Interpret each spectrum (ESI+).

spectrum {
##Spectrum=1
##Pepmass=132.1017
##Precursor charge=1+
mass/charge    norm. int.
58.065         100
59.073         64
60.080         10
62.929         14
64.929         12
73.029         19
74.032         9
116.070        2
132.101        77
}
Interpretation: Likely Beta-alanine betaine, C[N+](C)(C)CCC(=O)[O-] or a close isomer (C6H13NO2, [M+H]+). Confidence 0.75. Retention time: 3.7 min.
Structure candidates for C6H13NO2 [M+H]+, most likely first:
Beta-alanine betaine, C[N+](C)(C)CCC(=O)[O-], p=0.75
something else, p=0.25
Peaks:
m/z 58.065 C3H8N+ dimethyliminium
m/z 60.080 C3H10N+ protonated trimethylamine
m/z 73.029 C3H5O2+
m/z 132.101 C6H14NO2+ precursor

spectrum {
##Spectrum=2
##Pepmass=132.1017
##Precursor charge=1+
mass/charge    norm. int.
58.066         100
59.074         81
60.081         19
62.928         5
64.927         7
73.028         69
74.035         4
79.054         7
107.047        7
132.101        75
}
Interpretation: Likely Beta-alanine betaine, C[N+](C)(C)CCC(=O)[O-] or a close isomer (C6H13NO2, [M+H]+). Class: Organonitrogen compounds. Confidence 0.76. Retention time: 3.8 min.
Structure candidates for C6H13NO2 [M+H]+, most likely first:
Beta-alanine betaine, C[N+](C)(C)CCC(=O)[O-], p=0.76
something else, p=0.24
Peaks:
m/z 58.066 C3H8N+ dimethyliminium
m/z 60.081 C3H10N+ protonated trimethylamine
m/z 73.028 C3H5O2+
m/z 79.054 C6H7+
m/z 132.101 C6H14NO2+ precursor

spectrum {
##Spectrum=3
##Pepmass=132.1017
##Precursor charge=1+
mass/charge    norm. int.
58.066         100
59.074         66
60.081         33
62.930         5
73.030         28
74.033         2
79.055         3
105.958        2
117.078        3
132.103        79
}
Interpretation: Likely Beta-alanine betaine, C[N+](C)(C)CCC(=O)[O-] or a close isomer (C6H13NO2, [M+H]+). Class: Organonitrogen compounds. Confidence 0.76. Retention time: 4.1 min.
Structure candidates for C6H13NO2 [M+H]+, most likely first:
Beta-alanine betaine, C[N+](C)(C)CCC(=O)[O-], p=0.76
something else, p=0.24
Peaks:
m/z 58.066 C3H8N+ dimethyliminium
m/z 60.081 C3H10N+ protonated trimethylamine
m/z 132.103 C6H14NO2+ precursor

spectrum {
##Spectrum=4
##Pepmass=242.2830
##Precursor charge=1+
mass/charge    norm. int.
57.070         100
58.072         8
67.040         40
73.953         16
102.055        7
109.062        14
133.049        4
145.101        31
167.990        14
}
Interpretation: Ion formula C16H36N+; adduct and structure open. Some main peaks are unassigned, so the spectrum may be mixed. Retention time: 4.0 min.

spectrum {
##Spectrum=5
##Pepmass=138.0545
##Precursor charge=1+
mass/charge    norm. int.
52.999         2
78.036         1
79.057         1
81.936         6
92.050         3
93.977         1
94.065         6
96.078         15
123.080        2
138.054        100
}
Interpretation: Ion formula C7H8NO2+; adduct and structure open. This scan alone may not settle the call. Retention time: 4.1 min.

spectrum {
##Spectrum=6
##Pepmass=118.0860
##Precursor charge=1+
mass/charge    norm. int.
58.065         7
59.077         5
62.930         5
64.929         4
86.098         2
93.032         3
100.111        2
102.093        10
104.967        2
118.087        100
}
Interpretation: Ion formula C5H12NO2+; adduct and structure open. Retention time: 4.2 min.

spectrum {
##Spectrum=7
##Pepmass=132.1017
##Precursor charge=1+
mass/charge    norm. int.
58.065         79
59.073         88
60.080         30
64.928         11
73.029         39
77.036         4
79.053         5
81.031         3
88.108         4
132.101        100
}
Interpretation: Likely Beta-alanine betaine, C[N+](C)(C)CCC(=O)[O-] or a close isomer (C6H13NO2, [M+H]+). Class: Organonitrogen compounds. Confidence 0.76. Retention time: 4.0 min.
Structure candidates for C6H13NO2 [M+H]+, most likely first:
Beta-alanine betaine, C[N+](C)(C)CCC(=O)[O-], p=0.76
something else, p=0.24
Peaks:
m/z 58.065 C3H8N+ dimethyliminium
m/z 60.080 C3H10N+ protonated trimethylamine
m/z 73.029 C3H5O2+
m/z 79.053 C6H7+
m/z 132.101 C6H14NO2+ precursor

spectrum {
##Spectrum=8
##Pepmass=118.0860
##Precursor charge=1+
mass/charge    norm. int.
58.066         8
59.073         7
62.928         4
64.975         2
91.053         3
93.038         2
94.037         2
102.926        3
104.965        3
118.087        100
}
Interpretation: Ion formula C5H12NO2+; adduct and structure open. Retention time: 3.5 min.

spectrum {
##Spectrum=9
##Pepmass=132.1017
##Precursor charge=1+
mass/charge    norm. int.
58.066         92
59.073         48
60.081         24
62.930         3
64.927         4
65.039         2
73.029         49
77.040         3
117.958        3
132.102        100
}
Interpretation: Likely Beta-alanine betaine, C[N+](C)(C)CCC(=O)[O-] or a close isomer (C6H13NO2, [M+H]+). Class: Organonitrogen compounds. Confidence 0.76. Retention time: 3.6 min.
Structure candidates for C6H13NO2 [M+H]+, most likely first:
Beta-alanine betaine, C[N+](C)(C)CCC(=O)[O-], p=0.76
something else, p=0.24
Peaks:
m/z 58.066 C3H8N+ dimethyliminium
m/z 60.081 C3H10N+ protonated trimethylamine
m/z 73.029 C3H5O2+
m/z 132.102 C6H14NO2+ precursor

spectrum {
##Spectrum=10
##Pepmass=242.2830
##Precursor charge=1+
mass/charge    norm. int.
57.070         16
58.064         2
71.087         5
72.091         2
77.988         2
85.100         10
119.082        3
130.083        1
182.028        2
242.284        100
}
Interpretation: Ion formula C16H36N+; adduct and structure open. This scan alone may not settle the call. Confidence 0.98. Retention time: 3.7 min.
Peaks:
m/z 57.070 C4H9+
m/z 58.064 C3H8N+
m/z 85.100 C6H13+
m/z 242.284 C16H36N+ precursor

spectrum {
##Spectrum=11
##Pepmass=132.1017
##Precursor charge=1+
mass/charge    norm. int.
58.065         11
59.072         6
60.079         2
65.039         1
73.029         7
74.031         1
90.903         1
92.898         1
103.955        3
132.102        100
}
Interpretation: Likely Beta-alanine betaine, C[N+](C)(C)CCC(=O)[O-] or a close isomer (C6H13NO2, [M+H]+). Class: Organonitrogen compounds. Confidence 0.74. Retention time: 3.8 min.
Structure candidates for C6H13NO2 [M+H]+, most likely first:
Beta-alanine betaine, C[N+](C)(C)CCC(=O)[O-], p=0.74
something else, p=0.26
Peaks:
m/z 58.065 C3H8N+ dimethyliminium
m/z 60.079 C3H10N+ protonated trimethylamine
m/z 65.039 C5H5+
m/z 73.029 C3H5O2+
m/z 132.102 C6H14NO2+ precursor

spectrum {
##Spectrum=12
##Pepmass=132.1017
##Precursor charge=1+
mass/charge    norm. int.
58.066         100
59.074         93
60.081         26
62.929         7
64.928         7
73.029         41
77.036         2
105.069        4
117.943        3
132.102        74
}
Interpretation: Likely Beta-alanine betaine, C[N+](C)(C)CCC(=O)[O-] or a close isomer (C6H13NO2, [M+H]+). Class: Organonitrogen compounds. Confidence 0.76. Retention time: 3.7 min.
Structure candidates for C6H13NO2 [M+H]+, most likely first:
Beta-alanine betaine, C[N+](C)(C)CCC(=O)[O-], p=0.76
something else, p=0.24
Peaks:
m/z 58.066 C3H8N+ dimethyliminium
m/z 60.081 C3H10N+ protonated trimethylamine
m/z 73.029 C3H5O2+
m/z 132.102 C6H14NO2+ precursor

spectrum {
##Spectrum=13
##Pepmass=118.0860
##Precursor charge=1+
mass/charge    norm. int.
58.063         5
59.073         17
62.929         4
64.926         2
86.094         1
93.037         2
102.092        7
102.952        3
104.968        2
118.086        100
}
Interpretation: Ion formula C5H12NO2+; adduct and structure open. Retention time: 4.2 min.

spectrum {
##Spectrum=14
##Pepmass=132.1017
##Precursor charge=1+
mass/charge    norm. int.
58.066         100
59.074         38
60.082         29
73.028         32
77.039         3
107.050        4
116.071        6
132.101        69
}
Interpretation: Likely Beta-alanine betaine, C[N+](C)(C)CCC(=O)[O-] or a close isomer (C6H13NO2, [M+H]+). Class: Organonitrogen compounds. Confidence 0.76. Retention time: 3.5 min.
Structure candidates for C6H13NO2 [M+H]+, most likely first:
Beta-alanine betaine, C[N+](C)(C)CCC(=O)[O-], p=0.76
something else, p=0.24
Peaks:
m/z 58.066 C3H8N+ dimethyliminium
m/z 60.082 C3H10N+ protonated trimethylamine
m/z 73.028 C3H5O2+
m/z 116.071 C5H10NO2+
m/z 132.101 C6H14NO2+ precursor

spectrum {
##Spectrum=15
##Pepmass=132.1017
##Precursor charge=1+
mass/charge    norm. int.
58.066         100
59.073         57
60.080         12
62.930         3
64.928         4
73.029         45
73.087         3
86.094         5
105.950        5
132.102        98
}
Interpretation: Likely Beta-alanine betaine, C[N+](C)(C)CCC(=O)[O-] or a close isomer (C6H13NO2, [M+H]+). Class: Organonitrogen compounds. Confidence 0.76. Retention time: 3.8 min.
Structure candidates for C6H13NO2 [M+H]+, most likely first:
Beta-alanine betaine, C[N+](C)(C)CCC(=O)[O-], p=0.76
something else, p=0.24
Peaks:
m/z 58.066 C3H8N+ dimethyliminium
m/z 60.080 C3H10N+ protonated trimethylamine
m/z 73.029 C3H5O2+
m/z 132.102 C6H14NO2+ precursor

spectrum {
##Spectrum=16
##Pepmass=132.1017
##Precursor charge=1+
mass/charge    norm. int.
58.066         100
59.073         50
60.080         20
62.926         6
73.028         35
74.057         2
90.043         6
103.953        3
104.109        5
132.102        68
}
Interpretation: Likely Beta-alanine betaine, C[N+](C)(C)CCC(=O)[O-] or a close isomer (C6H13NO2, [M+H]+). Class: Organonitrogen compounds. Confidence 0.76. Retention time: 3.9 min.
Structure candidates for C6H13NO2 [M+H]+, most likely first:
Beta-alanine betaine, C[N+](C)(C)CCC(=O)[O-], p=0.76
something else, p=0.24
Peaks:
m/z 58.066 C3H8N+ dimethyliminium
m/z 60.080 C3H10N+ protonated trimethylamine
m/z 73.028 C3H5O2+
m/z 132.102 C6H14NO2+ precursor

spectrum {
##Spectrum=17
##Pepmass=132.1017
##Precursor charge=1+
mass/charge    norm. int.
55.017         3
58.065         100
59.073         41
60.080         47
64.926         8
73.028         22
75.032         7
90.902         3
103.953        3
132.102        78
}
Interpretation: Likely Beta-alanine betaine, C[N+](C)(C)CCC(=O)[O-] or a close isomer (C6H13NO2, [M+H]+). Confidence 0.76. Retention time: 3.9 min.
Structure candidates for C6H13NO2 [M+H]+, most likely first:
Beta-alanine betaine, C[N+](C)(C)CCC(=O)[O-], p=0.76
something else, p=0.24
Peaks:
m/z 58.065 C3H8N+ dimethyliminium
m/z 60.080 C3H10N+ protonated trimethylamine
m/z 73.028 C3H5O2+
m/z 132.102 C6H14NO2+ precursor

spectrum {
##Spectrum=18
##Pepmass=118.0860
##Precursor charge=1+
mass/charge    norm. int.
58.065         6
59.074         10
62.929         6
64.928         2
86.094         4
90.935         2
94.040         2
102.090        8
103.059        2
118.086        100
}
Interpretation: Ion formula C5H12NO2+; adduct and structure open. Retention time: 4.1 min.

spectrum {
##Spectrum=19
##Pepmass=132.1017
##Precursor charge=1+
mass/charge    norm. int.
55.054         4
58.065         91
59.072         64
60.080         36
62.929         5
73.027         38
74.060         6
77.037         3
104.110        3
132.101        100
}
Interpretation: Likely Beta-alanine betaine, C[N+](C)(C)CCC(=O)[O-] or a close isomer (C6H13NO2, [M+H]+). Class: Organonitrogen compounds. Confidence 0.76. Retention time: 3.6 min.
Structure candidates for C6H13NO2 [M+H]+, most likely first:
Beta-alanine betaine, C[N+](C)(C)CCC(=O)[O-], p=0.76
something else, p=0.24
Peaks:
m/z 55.054 C4H7+
m/z 58.065 C3H8N+ dimethyliminium
m/z 60.080 C3H10N+ protonated trimethylamine
m/z 73.027 C3H5O2+
m/z 74.060 C3H8NO+
m/z 132.101 C6H14NO2+ precursor

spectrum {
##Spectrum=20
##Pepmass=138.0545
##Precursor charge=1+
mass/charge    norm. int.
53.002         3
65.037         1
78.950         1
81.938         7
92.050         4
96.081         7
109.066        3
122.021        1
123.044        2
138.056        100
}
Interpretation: Ion formula C7H8NO2+; adduct and structure open. This scan alone may not settle the call. Retention time: 3.5 min.

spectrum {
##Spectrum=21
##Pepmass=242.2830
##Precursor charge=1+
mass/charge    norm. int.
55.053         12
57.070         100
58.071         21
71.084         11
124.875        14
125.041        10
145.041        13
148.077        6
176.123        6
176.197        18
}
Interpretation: Ion formula C16H36N+; adduct and structure open. Class: Organonitrogen compounds. This scan alone may not settle the call. Confidence 0.98. Retention time: 3.7 min.
Peaks:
m/z 55.053 C4H7+
m/z 57.070 C4H9+
m/z 71.084 C5H11+

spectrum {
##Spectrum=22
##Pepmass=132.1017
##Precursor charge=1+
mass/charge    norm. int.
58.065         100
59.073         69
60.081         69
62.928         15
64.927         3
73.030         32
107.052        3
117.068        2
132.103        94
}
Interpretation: Likely Beta-alanine betaine, C[N+](C)(C)CCC(=O)[O-] or a close isomer (C6H13NO2, [M+H]+). Confidence 0.76. Retention time: 4.1 min.
Structure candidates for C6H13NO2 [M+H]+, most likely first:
Beta-alanine betaine, C[N+](C)(C)CCC(=O)[O-], p=0.76
something else, p=0.24
Peaks:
m/z 58.065 C3H8N+ dimethyliminium
m/z 60.081 C3H10N+ protonated trimethylamine
m/z 132.103 C6H14NO2+ precursor

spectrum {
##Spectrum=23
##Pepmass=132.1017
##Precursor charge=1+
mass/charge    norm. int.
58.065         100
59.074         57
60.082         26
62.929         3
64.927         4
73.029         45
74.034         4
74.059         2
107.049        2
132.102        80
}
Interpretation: Likely Beta-alanine betaine, C[N+](C)(C)CCC(=O)[O-] or a close isomer (C6H13NO2, [M+H]+). Class: Organonitrogen compounds. Confidence 0.76. Retention time: 4.0 min.
Structure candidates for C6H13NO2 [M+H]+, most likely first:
Beta-alanine betaine, C[N+](C)(C)CCC(=O)[O-], p=0.76
something else, p=0.24
Peaks:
m/z 58.065 C3H8N+ dimethyliminium
m/z 60.082 C3H10N+ protonated trimethylamine
m/z 73.029 C3H5O2+
m/z 132.102 C6H14NO2+ precursor

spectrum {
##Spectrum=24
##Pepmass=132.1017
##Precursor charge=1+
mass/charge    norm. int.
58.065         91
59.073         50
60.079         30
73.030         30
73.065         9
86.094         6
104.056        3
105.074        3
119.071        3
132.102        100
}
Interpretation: Likely Beta-alanine betaine, C[N+](C)(C)CCC(=O)[O-] or a close isomer (C6H13NO2, [M+H]+). Class: Organonitrogen compounds. Confidence 0.76. Retention time: 3.4 min.
Structure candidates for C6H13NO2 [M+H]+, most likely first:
Beta-alanine betaine, C[N+](C)(C)CCC(=O)[O-], p=0.76
something else, p=0.24
Peaks:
m/z 58.065 C3H8N+ dimethyliminium
m/z 60.079 C3H10N+ protonated trimethylamine
m/z 73.030 C3H5O2+
m/z 73.065 C4H9O+
m/z 132.102 C6H14NO2+ precursor

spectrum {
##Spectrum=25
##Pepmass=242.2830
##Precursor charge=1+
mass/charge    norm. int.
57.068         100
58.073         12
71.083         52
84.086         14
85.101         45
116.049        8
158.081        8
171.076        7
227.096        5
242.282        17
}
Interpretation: Ion formula C16H36N+; adduct and structure open. Class: Organonitrogen compounds. This scan alone may not settle the call. Confidence 0.98. Retention time: 4.0 min.
Peaks:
m/z 57.068 C4H9+
m/z 85.101 C6H13+
m/z 242.282 C16H36N+ precursor

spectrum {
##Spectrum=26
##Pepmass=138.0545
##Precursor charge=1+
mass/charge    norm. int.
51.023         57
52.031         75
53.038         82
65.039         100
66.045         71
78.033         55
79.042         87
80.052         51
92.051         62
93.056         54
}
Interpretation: Ion formula C7H8NO2+; adduct and structure open. Class: Pyridines and derivatives. This scan alone may not settle the call. Confidence 0.98. Retention time: 3.5 min.
Peaks:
m/z 51.023 C4H3+
m/z 53.038 C4H5+
m/z 65.039 C5H5+
m/z 78.033 C5H4N+
m/z 92.051 C6H6N+

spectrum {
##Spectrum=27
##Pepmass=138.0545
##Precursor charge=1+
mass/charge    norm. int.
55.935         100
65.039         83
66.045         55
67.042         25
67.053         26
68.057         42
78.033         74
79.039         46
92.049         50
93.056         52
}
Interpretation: Ion formula C7H8NO2+; adduct and structure open. Confidence 1.00. Retention time: 4.1 min.
Peaks:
m/z 65.039 C5H5+
m/z 67.053 C5H7+
m/z 78.033 C5H4N+
m/z 92.049 C6H6N+

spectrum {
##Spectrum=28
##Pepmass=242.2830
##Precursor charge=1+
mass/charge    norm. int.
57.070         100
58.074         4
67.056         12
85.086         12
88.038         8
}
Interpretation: Ion formula C16H36N+; adduct and structure open. This scan alone may not settle the call. Confidence 0.98. Retention time: 3.7 min.
Peaks:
m/z 57.070 C4H9+

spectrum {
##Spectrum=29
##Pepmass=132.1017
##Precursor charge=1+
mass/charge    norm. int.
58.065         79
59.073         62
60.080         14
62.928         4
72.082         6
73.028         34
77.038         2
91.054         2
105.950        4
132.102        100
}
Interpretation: Likely Beta-alanine betaine, C[N+](C)(C)CCC(=O)[O-] or a close isomer (C6H13NO2, [M+H]+). Confidence 0.76. Retention time: 4.0 min.
Structure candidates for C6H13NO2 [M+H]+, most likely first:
Beta-alanine betaine, C[N+](C)(C)CCC(=O)[O-], p=0.76
something else, p=0.24
Peaks:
m/z 58.065 C3H8N+ dimethyliminium
m/z 60.080 C3H10N+ protonated trimethylamine
m/z 72.082 C4H10N+
m/z 73.028 C3H5O2+
m/z 132.102 C6H14NO2+ precursor

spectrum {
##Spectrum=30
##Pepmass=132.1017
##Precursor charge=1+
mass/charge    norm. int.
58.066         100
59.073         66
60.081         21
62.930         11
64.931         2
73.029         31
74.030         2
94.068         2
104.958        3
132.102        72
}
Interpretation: Likely Beta-alanine betaine, C[N+](C)(C)CCC(=O)[O-] or a close isomer (C6H13NO2, [M+H]+). Class: Organonitrogen compounds. Confidence 0.76. Retention time: 3.6 min.
Structure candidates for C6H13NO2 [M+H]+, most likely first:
Beta-alanine betaine, C[N+](C)(C)CCC(=O)[O-], p=0.76
something else, p=0.24
Peaks:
m/z 58.066 C3H8N+ dimethyliminium
m/z 60.081 C3H10N+ protonated trimethylamine
m/z 73.029 C3H5O2+
m/z 132.102 C6H14NO2+ precursor

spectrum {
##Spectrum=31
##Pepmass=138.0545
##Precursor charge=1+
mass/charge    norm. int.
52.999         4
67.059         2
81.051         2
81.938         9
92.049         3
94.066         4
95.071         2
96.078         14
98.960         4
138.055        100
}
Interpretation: Ion formula C7H8NO2+; adduct and structure open. This scan alone may not settle the call. Retention time: 3.6 min.

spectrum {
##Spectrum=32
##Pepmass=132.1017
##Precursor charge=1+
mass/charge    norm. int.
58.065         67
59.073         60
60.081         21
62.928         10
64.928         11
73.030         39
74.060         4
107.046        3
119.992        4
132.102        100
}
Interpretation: Likely Beta-alanine betaine, C[N+](C)(C)CCC(=O)[O-] or a close isomer (C6H13NO2, [M+H]+). Class: Organonitrogen compounds. Confidence 0.76. Retention time: 4.0 min.
Structure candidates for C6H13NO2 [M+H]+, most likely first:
Beta-alanine betaine, C[N+](C)(C)CCC(=O)[O-], p=0.76
something else, p=0.24
Peaks:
m/z 58.065 C3H8N+ dimethyliminium
m/z 60.081 C3H10N+ protonated trimethylamine
m/z 73.030 C3H5O2+
m/z 74.060 C3H8NO+
m/z 132.102 C6H14NO2+ precursor

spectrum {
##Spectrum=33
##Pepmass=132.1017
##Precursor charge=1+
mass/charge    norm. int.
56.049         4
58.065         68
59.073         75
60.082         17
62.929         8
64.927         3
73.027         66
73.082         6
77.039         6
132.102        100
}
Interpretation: Likely Beta-alanine betaine, C[N+](C)(C)CCC(=O)[O-] or a close isomer (C6H13NO2, [M+H]+). Confidence 0.76. Retention time: 4.2 min.
Structure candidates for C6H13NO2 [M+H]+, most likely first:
Beta-alanine betaine, C[N+](C)(C)CCC(=O)[O-], p=0.76
something else, p=0.24
Peaks:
m/z 56.049 C3H6N+
m/z 58.065 C3H8N+ dimethyliminium
m/z 60.082 C3H10N+ protonated trimethylamine
m/z 73.027 C3H5O2+
m/z 132.102 C6H14NO2+ precursor

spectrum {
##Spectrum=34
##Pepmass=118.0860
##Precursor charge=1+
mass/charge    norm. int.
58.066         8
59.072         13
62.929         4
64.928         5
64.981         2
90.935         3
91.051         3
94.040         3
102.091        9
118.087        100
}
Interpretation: Ion formula C5H12NO2+; adduct and structure open. Retention time: 3.5 min.

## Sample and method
Acquired on: 6545 Quadrupole Time-of-Flight (Agilent)
Preparation in this study: Fungi grown on solid agar plates, extracted with EtOAc, analysed by LC-MS on an Agilent 6545 Q-TOF in positive mode.
Medium: YES agar
Run type: medium control
Project: CMB-F115 Scopulariopsis Lipodepsipeptides
